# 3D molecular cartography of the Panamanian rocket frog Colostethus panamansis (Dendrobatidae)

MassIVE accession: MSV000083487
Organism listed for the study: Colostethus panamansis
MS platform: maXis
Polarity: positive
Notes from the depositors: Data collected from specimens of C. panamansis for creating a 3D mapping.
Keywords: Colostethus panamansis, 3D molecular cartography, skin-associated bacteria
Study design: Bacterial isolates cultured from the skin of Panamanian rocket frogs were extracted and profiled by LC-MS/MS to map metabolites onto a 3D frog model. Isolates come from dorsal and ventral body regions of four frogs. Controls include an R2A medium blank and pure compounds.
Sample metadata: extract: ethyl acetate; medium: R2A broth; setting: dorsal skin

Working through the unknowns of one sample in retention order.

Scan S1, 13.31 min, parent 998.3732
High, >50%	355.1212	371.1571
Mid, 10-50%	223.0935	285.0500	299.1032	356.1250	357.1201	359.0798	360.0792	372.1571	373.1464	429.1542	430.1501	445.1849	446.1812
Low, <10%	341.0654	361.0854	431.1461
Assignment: Reads as siloxane background ion. A better scan would help confirm this.

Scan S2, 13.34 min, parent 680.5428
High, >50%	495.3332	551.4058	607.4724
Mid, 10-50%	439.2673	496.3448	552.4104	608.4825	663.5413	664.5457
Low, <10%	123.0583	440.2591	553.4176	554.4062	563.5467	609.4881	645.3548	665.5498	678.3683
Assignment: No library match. Formula candidates: C35H74N3O9+ (score 0.08, explains 83%).

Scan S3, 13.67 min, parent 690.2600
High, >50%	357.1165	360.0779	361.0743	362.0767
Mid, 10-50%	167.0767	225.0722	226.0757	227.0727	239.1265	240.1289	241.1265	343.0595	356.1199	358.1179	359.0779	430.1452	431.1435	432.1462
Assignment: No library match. Formula candidates: C34H44NO12S+ (score 0.12, explains 100%).

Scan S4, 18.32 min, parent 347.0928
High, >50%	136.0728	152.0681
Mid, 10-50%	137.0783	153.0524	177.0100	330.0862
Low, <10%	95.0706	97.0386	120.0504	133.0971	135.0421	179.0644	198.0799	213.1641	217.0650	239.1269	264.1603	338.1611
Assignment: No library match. No confident formula.

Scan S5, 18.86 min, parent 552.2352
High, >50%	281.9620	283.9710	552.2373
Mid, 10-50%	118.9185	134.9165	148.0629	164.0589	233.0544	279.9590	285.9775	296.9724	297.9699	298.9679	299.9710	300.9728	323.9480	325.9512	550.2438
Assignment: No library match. Formula candidates: C28H39KN3O4S+ (score 0.41, explains 81%).

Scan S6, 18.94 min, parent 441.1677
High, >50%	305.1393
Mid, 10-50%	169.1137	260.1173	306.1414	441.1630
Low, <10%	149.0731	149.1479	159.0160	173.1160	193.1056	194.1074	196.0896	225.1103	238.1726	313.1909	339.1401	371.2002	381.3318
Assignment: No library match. Formula candidates: C21H30O8P+ (score 0.25, explains 80%).

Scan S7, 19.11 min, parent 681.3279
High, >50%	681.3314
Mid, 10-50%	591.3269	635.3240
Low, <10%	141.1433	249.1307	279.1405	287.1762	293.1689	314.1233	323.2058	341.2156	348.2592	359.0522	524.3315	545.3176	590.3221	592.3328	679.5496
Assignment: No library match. No confident formula. Mass differences fit CH2O2 to 635.3240.

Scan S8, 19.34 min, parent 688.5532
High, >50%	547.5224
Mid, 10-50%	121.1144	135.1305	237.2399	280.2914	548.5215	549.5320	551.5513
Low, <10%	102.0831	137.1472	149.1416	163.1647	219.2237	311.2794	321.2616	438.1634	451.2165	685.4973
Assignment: Reads as inorganic or metal-containing ion. A better scan would help confirm this.

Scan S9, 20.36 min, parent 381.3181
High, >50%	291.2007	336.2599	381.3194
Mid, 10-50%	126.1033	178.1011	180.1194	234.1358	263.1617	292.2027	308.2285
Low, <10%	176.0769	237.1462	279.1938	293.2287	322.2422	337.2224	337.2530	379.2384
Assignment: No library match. No confident formula. Mass differences fit C2H7N to 336.2599, C3H9N to 322.2422.
